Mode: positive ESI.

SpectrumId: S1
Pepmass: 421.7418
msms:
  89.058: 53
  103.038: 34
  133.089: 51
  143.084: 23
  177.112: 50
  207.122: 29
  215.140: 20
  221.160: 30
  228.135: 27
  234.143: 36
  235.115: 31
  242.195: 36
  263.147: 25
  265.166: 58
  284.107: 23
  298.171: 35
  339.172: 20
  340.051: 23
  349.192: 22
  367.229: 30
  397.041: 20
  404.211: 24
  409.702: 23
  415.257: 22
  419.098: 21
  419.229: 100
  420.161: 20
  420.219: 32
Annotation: Fragments with one fitting formula: 103.038 C4H7O3+, 89.058 C4H9O2+. Commonly read as 89.058 (polyethylene glycol unit), though other structures fit. RT = 3.3 min

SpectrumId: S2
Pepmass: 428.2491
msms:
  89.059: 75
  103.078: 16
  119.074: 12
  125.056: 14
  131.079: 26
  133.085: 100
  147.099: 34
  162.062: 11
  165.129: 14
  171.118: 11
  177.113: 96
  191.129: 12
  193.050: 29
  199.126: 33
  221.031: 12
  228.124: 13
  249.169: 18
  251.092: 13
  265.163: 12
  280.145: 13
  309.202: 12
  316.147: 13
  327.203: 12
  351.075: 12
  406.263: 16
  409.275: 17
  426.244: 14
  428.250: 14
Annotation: Fragments with one fitting formula: 165.129 C11H17O+, 89.059 C4H9O2+. Commonly read as 89.059 (polyethylene glycol unit), though other structures fit. RT = 3.3 min

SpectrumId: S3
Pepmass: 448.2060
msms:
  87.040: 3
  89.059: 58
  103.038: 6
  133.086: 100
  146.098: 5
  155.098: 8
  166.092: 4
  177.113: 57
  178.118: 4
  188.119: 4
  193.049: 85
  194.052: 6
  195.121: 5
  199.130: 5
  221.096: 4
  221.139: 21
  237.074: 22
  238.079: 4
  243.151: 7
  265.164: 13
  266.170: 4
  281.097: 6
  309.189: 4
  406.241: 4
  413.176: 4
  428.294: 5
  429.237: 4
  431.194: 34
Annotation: Fragments with one fitting formula: 103.038 C4H7O3+, 89.059 C4H9O2+. Commonly read as 89.059 (polyethylene glycol unit), though other structures fit. RT = 3.3 min

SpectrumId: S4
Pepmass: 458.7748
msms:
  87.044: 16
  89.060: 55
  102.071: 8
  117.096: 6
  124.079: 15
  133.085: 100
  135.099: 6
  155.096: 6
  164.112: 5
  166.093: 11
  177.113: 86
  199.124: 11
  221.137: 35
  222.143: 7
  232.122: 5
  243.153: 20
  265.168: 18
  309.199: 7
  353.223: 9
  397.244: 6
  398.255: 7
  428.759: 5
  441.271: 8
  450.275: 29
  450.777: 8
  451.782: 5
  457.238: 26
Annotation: Fragments with one fitting formula: 89.060 C4H9O2+, 87.044 C4H7O2+. Commonly read as 89.060 (polyethylene glycol unit), though other structures fit. RT = 3.3 min

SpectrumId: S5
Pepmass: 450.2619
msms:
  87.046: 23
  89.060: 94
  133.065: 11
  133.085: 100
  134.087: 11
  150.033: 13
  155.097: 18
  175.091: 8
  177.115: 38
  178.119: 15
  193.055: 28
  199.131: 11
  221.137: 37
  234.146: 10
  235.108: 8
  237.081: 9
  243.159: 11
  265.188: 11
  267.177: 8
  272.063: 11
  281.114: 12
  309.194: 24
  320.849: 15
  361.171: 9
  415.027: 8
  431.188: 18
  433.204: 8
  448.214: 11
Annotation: Fragments with one fitting formula: 89.060 C4H9O2+, 87.046 C4H7O2+. Commonly read as 89.060 (polyethylene glycol unit), though other structures fit. Candidate ion formulas, none certain: C21H41NO7P+, score 0.26. RT = 3.4 min

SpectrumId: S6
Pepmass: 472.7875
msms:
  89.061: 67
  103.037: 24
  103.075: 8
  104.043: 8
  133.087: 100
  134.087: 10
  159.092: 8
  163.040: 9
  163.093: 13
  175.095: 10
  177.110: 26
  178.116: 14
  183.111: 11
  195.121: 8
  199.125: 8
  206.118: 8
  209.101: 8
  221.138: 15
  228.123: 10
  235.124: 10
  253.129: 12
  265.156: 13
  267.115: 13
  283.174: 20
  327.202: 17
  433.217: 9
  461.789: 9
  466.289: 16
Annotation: Fragments with one fitting formula: 103.037 C4H7O3+, 89.061 C4H9O2+. Commonly read as 89.061 (polyethylene glycol unit), though other structures fit. RT = 3.4 min

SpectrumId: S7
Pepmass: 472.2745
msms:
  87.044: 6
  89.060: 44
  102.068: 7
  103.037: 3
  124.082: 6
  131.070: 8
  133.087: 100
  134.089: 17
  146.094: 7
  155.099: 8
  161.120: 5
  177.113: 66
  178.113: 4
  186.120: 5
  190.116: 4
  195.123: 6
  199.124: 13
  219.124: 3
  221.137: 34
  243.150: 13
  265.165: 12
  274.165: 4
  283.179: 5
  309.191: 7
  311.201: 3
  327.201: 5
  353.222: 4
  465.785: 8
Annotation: Tentative composition C20H42NO11+. A better scan would help confirm this. Confidence 0.78. RT = 3.4 min.
Peak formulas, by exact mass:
  87.044 = C4H7O2+
  89.060 = C4H9O2+
  131.070 = C6H11O3+
  133.087 = C6H13O3+
  177.113 = C8H17O4+
  195.123 = C8H19O5+
  221.137 = C10H21O5+
  265.165 = C12H25O6+
  309.191 = C14H29O7+
  327.201 = C14H31O8+

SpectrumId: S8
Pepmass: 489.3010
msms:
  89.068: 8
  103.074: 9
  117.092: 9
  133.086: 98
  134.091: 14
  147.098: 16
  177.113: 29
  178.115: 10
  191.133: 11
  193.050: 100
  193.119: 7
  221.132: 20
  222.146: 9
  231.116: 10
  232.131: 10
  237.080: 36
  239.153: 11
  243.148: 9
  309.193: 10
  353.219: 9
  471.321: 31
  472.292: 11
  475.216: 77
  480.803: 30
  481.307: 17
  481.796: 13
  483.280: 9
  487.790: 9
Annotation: Tentative composition C20H45N2O11+. Another ion of the same compound would help confirm this. Confidence 0.82. RT = 3.4 min.
Peak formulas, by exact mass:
  103.074 = C5H11O2+
  117.092 = C6H13O2+
  133.086 = C6H13O3+
  177.113 = C8H17O4+
  193.050 = C10H9O4+
  193.119 = C7H17N2O4+
  221.132 = C17H17+
  231.116 = C18H15+
  232.131 = C14H18NO2+
  239.153 = C16H19N2+
  243.148 = C15H19N2O+
  353.219 = C16H33O8+

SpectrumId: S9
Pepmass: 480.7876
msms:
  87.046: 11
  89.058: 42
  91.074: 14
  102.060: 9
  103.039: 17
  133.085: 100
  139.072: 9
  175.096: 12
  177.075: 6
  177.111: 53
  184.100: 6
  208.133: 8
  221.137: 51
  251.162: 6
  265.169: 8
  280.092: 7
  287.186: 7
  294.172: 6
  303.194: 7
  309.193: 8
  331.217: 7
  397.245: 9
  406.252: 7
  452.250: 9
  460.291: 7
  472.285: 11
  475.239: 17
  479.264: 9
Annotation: Fragments with one fitting formula: 91.074 C4H11O2+, 89.058 C4H9O2+, 87.046 C4H7O2+. Commonly read as 89.058 (polyethylene glycol unit), though other structures fit. RT = 3.4 min

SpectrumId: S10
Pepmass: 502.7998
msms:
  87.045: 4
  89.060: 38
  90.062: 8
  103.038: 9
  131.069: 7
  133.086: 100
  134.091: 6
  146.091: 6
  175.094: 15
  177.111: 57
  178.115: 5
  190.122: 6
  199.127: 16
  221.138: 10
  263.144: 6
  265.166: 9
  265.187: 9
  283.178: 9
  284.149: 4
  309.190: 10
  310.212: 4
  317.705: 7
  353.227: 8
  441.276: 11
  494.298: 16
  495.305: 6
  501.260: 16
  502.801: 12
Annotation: Fragments with one fitting formula: 103.038 C4H7O3+, 89.060 C4H9O2+. Commonly read as 89.060 (polyethylene glycol unit), though other structures fit. RT = 3.4 min

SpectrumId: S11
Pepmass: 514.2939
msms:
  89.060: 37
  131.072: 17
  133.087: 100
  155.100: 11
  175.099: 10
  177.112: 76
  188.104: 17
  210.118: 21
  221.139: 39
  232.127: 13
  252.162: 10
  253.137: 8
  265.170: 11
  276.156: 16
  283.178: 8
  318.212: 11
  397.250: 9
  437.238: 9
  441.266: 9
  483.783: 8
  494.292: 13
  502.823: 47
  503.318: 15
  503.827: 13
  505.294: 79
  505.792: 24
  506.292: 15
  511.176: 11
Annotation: Mass differences fit HF to 494.292. Fragments with one fitting formula: 89.060 C4H9O2+. Commonly read as 89.060 (polyethylene glycol unit), though other structures fit. RT = 3.4 min

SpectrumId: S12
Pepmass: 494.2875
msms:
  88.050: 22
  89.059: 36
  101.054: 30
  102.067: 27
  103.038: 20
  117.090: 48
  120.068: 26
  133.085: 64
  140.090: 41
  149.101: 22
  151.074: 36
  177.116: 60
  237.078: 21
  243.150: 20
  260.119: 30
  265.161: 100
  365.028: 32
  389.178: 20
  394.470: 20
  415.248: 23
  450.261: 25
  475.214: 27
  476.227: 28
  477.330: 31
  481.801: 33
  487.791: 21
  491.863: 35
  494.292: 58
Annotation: Fragments with one fitting formula: 103.038 C4H7O3+, 89.059 C4H9O2+. Commonly read as 89.059 (polyethylene glycol unit), though other structures fit. RT = 3.5 min

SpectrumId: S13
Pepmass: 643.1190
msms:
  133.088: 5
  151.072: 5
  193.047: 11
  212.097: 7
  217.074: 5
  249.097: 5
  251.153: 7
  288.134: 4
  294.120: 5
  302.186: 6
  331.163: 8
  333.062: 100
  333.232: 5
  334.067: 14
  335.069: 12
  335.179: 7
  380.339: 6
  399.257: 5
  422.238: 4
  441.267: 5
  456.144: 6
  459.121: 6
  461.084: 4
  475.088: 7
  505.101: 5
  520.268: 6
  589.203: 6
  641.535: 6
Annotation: Candidate ion formulas, none certain: C20H27N4O20+, score 0.12. RT = 3.5 min

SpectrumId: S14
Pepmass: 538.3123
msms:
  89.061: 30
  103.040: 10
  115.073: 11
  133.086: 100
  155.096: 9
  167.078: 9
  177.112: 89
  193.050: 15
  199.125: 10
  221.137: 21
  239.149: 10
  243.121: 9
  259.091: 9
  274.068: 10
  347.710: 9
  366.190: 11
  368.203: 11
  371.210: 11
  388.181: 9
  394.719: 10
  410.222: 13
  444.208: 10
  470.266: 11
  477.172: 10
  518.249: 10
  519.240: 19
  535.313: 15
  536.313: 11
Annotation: Fragments with one fitting formula: 89.061 C4H9O2+. Commonly read as 89.061 (polyethylene glycol unit), though other structures fit. Candidate ion formulas, none certain: C25H49NO9P+, score 0.16. RT = 3.5 min

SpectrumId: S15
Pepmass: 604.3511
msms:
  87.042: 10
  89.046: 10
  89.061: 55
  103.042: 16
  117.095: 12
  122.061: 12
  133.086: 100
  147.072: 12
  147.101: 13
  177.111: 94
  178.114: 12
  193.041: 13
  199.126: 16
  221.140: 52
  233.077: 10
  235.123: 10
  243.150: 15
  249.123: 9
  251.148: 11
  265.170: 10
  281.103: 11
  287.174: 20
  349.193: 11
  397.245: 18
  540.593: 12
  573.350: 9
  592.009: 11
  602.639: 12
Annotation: Fragments with one fitting formula: 89.061 C4H9O2+, 87.042 C4H7O2+. Commonly read as 89.061 (polyethylene glycol unit), though other structures fit. RT = 3.6 min

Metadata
Sample origin: Homo sapiens
Instrument: maXis
Preparation in this study: Skin swab extracts analysed by LC-MS/MS on a maXis qTOF instrument.
Study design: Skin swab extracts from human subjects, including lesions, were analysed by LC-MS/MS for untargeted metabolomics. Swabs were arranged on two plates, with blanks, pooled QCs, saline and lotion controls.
Material: skin swab extract
Data set: skin swabs
Tags: skin swabs, lesions
MassIVE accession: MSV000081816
